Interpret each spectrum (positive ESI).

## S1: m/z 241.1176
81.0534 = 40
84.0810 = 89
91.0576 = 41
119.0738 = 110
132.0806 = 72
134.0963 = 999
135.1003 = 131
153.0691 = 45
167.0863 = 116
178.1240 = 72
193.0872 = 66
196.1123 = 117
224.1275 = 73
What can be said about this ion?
Ion formula probably C11H17N2O4+. This scan alone may not settle the call. Confidence 0.75. Elutes at 75 s.
Fragment ions: 84.0810: C5H10N+ | 119.0738: C8H9N+• | 132.0806: C9H10N+ | 134.0963: C9H12N+

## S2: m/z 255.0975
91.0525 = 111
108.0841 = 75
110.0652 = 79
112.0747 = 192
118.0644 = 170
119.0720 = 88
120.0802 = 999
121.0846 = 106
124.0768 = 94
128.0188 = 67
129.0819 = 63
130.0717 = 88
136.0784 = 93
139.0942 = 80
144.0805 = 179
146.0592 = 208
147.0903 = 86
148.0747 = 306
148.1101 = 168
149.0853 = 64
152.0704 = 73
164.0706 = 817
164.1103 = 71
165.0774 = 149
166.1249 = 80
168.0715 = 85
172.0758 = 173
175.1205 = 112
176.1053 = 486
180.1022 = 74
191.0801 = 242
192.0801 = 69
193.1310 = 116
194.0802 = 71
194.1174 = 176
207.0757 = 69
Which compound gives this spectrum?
Ion formula probably C11H15N2O5+. Confidence 0.54. Elutes at 57 s.
Fragment ions: 112.0747: C6H10NO+ | 118.0644: C8H8N+ | 120.0802: C8H10N+ | 144.0805: C10H10N+ | 146.0592: C9H8NO+ | 152.0704: C8H10NO2+ | 164.0706: C9H10NO2+ | 180.1022: C10H14NO2+ | 207.0757: C10H11N2O3+

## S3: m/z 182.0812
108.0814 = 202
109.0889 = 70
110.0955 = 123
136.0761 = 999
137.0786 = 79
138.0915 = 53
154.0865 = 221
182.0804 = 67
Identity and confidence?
Ion C9H12NO3+, likely [M+H]+ of C9H11NO3; structure open. Confidence 0.81. Elutes at 51 s.
Fragment ions: 108.0814: C7H10N+ | 110.0955: C7H12N+ | 136.0761: C8H10NO+ | 138.0915: C8H12NO+ | 154.0865: C8H12NO2+ | 182.0804: C9H12NO3+ precursor

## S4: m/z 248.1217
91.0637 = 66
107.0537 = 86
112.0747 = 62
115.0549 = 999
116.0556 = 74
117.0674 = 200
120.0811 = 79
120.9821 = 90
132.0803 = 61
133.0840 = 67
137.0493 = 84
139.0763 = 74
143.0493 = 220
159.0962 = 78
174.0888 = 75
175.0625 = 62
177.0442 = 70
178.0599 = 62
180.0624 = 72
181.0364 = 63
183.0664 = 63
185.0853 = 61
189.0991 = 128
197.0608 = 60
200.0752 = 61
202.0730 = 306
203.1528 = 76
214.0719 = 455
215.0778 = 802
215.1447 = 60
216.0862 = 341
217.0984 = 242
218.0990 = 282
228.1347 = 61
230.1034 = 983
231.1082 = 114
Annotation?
Low-mass fragments fit 132.0803 C9H10N+, 120.0811 C8H10N+, 115.0549 C9H7+. No confident formula. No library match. Elutes at 56 s.

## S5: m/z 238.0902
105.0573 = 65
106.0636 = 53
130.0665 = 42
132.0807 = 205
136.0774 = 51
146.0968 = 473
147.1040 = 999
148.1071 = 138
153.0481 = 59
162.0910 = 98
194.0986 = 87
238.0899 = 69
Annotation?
Low-mass fragments fit 146.0968 C10H12N+, 132.0807 C9H10N+. Formula candidates: C12H16NO2S+ (56% of fragment height). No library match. Elutes at 38 s.

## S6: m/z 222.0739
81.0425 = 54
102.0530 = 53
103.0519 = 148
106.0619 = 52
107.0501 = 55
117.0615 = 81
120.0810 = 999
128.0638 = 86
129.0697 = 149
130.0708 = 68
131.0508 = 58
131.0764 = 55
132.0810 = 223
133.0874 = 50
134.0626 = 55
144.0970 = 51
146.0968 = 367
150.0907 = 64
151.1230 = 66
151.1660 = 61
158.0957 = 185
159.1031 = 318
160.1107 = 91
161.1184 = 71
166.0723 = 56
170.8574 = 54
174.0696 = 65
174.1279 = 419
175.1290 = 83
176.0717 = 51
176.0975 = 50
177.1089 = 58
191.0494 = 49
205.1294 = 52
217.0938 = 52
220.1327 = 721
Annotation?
The ion is C9H13NNaO4+. This ion alone may not settle the call. Some main peaks are unassigned, so the spectrum may be mixed. Elutes at 48 s.

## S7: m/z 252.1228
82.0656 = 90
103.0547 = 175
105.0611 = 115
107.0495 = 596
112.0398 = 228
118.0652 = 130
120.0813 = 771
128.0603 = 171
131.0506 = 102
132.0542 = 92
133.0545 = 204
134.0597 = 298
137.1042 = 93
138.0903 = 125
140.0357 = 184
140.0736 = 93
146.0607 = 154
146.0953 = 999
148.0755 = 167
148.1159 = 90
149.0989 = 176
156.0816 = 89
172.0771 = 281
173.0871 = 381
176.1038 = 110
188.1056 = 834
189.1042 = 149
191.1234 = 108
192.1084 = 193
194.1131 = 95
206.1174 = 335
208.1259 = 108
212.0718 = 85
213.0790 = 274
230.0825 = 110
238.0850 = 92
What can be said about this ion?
Ion C13H18NO4+, likely [M+H]+ of C13H17NO4; structure open. Elutes at 46 s.

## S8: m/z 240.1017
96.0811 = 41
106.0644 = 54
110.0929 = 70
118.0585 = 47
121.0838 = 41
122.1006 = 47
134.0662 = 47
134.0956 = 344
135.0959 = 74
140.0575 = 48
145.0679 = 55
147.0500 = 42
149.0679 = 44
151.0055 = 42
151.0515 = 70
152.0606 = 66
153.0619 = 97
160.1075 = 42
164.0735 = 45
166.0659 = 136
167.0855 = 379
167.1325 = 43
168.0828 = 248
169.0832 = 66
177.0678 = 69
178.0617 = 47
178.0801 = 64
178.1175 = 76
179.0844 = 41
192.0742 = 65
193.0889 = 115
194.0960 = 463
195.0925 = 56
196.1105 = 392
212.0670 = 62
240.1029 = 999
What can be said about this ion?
Ion C15H14NO2+, likely [M+H]+ of C15H13NO2; structure open. Elutes at 72 s.

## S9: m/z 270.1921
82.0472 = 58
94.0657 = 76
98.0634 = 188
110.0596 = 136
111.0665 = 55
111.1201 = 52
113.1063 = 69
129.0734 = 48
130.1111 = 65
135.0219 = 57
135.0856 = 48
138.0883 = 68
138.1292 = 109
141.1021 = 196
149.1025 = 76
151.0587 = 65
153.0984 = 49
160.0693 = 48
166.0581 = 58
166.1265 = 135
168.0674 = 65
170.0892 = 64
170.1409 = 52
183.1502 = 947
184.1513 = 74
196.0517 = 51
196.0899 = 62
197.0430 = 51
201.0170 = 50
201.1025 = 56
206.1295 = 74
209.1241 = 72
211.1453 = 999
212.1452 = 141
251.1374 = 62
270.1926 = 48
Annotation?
Ion formula probably C12H24N5O2+. This scan alone may not settle the call. Elutes at 45 s.

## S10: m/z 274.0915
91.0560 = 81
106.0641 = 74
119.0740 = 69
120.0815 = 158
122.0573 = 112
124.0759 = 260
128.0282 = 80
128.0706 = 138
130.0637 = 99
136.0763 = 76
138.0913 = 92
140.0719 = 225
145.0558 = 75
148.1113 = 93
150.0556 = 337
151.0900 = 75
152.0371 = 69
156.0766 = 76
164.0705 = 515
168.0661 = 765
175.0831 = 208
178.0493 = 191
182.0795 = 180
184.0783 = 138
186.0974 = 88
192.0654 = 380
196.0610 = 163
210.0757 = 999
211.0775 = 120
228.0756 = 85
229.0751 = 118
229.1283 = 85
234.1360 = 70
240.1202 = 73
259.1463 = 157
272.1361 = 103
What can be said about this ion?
Ion formula probably C11H16NO7+. Confidence 0.71. Elutes at 38 s.
Fragment ions: 120.0815: C8H10N+ | 124.0759: C7H10NO+ | 128.0706: C6H10NO2+ | 136.0763: C8H10NO+ | 138.0913: C8H12NO+ | 150.0556: C8H8NO2+ | 164.0705: C9H10NO2+ | 168.0661: C8H10NO3+ | 178.0493: C9H8NO3+ | 192.0654: C10H10NO3+ | 196.0610: C9H10NO4+ | 210.0757: C10H12NO4+

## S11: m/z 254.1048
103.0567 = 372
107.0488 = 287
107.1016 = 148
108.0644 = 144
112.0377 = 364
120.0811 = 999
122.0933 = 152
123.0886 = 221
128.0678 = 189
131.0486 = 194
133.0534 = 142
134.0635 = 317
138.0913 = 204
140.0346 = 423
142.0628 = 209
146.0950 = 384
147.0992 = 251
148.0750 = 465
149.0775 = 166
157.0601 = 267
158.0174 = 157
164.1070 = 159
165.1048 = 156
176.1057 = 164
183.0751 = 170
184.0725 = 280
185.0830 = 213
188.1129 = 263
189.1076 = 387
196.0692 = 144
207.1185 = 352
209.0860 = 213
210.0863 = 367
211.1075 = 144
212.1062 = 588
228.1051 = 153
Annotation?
Low-mass fragments fit 164.1070 C10H14NO+, 138.0913 C8H12NO+, 120.0811 C8H10N+. Possible markers: 120.0811 (phenylalanine immonium). No confident formula. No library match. Elutes at 43 s.

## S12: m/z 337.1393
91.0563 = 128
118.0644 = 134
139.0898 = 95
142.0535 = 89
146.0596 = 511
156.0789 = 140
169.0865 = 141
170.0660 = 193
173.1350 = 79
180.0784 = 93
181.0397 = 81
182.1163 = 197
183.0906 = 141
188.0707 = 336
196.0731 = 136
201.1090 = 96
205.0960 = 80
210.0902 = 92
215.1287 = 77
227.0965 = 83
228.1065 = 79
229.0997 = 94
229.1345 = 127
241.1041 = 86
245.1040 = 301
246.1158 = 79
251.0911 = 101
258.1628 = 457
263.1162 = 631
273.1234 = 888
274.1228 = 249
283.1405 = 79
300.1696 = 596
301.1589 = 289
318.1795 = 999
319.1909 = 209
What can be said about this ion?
Ion C16H21N2O6+, likely [M+H]+ of C16H20N2O6; structure open. This scan alone may not settle the call. Confidence 0.73. Elutes at 65 s.
Structure candidates for C16H20N2O6 [M+H]+, most likely first: NC(Cc1cn(C2OCC(O)C(O)C2O)c2ccccc12)C(=O)O (21%) | NC(Cc1c(C2OCC(O)C(O)C2O)[nH]c2ccccc12)C(=O)O (4%) | something else (75%)
Fragment ions: 118.0644: C8H8N+ | 146.0596: C9H8NO+ | 169.0865: C9H13O3+ | 170.0660: C4H12NO6+ | 188.0707: C11H10NO2+ | 196.0731: C10H12O4+• | 229.1345: C14H17N2O+ | 245.1040: C14H15NO3+• | 251.0911: C13H15O5+ | 263.1162: C14H17NO4+• | 273.1234: C15H17N2O3+

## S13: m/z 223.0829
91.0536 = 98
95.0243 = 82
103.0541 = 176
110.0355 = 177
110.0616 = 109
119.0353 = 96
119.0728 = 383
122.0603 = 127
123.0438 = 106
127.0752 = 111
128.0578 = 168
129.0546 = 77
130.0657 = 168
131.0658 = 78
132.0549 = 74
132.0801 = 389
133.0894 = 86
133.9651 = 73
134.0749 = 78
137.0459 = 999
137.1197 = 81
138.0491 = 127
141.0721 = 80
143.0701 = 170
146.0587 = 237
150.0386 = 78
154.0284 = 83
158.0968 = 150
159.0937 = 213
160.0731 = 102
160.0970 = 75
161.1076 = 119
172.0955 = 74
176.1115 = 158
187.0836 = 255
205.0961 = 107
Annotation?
Ion C9H11N4O3+, likely [M+H]+ of C9H10N4O3; structure open. This scan alone may not settle the call. Confidence 0.78. Elutes at 39 s.
Structure candidates for C9H10N4O3 [M+H]+, most likely first: 9-[(2R,4S)-4-hydroxyoxolan-2-yl]-1H-purin-6-one, O=c1[nH]cnc2c1ncn2C1CC(O)CO1 (9%) | 9-[(2R,4S)-4-(hydroxymethyl)oxetan-2-yl]-1H-purin-6-one, O=c1[nH]cnc2c1ncn2C1CC(CO)O1 (7%) | 9-(5-hydroxyoxolan-2-yl)-1H-purin-6-one, O=c1[nH]cnc2c1ncn2C1CCC(O)O1 (5%) | something else (79%)
Fragment ions: 91.0536: C7H7+ | 95.0243: C4H3N2O+ | 110.0355: C4H4N3O+ | 119.0353: C5H3N4+ | 119.0728: C8H9N+• | 122.0603: C7H8NO+ | 123.0438: C7H7O2+ | 127.0752: C7H11O2+ | 129.0546: C6H9O3+ | 132.0549: C7H6N3+ | 137.0459: C5H5N4O+ | 146.0587: C7H6N4+•

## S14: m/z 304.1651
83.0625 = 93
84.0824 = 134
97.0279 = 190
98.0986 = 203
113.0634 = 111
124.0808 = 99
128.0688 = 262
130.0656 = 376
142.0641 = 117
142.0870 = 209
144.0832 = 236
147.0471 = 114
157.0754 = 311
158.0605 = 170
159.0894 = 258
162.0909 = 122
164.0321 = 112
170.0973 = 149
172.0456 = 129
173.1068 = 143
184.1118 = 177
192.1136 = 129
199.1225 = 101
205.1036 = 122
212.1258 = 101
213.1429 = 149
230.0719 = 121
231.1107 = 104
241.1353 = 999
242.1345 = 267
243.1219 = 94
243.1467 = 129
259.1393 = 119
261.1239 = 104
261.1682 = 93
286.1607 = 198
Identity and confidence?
Ion formula probably C16H22N3O3+. Elutes at 41 s.

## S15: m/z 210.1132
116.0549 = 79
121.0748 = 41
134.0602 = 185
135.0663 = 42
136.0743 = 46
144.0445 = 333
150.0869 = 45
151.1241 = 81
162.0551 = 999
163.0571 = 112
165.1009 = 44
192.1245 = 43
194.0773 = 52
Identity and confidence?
The ion is C11H16NO3+. This scan alone may not settle the call. Confidence 0.97. Elutes at 79 s.
Fragment ions: 134.0602: C8H8NO+ | 144.0445: C9H6NO+ | 162.0551: C9H8NO2+

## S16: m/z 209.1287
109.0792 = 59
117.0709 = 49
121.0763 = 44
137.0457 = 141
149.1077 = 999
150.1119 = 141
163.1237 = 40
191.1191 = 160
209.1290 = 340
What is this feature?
Ion formula probably C11H17N2O2+. Confidence 0.76. Elutes at 35 s.
Fragment ions: 117.0709: C9H9+ | 121.0763: C7H9N2+ | 149.1077: C9H13N2+ | 163.1237: C10H15N2+ | 209.1290: C11H17N2O2+ precursor

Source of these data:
Species: Mus musculus
Acquired on: impact
Run details: health: healthy; extract: methanol-water (1:1); material: caecum tissue; method: C18 RP-UHPLC, Bruker Maxis Impact, positive ESI
Data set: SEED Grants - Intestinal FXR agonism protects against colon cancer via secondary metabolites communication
Tags: SEED Grants, Mouse, GNPS, Metabolomics
MassIVE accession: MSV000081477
